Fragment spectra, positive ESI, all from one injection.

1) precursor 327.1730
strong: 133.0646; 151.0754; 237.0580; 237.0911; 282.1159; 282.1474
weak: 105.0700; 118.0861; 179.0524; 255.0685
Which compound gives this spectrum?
By mass alone: 151.0754 C9H11O2+, 118.0861 C5H12NO2+. No formula scored well. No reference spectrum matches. RT = 1.7 min

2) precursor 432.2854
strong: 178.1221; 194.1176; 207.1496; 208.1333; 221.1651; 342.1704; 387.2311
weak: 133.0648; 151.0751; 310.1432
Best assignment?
No formula scored well. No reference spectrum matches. RT = 1.6 min

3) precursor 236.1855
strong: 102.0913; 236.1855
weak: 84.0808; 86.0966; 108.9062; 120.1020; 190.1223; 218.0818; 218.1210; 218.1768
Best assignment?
By mass alone: 102.0913 C5H12NO+. No formula scored well. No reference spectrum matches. RT = 1.6 min

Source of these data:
Source given for the study: environmental samples
Acquired on: Q Exactive
Preparation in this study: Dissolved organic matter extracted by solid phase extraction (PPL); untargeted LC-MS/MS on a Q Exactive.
Extract: solid phase extraction PPL
Material: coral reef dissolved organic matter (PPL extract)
Setting: coral reef incubation experiment
Dataset: Coral reef DOM - REACTOME Hawaii 2017
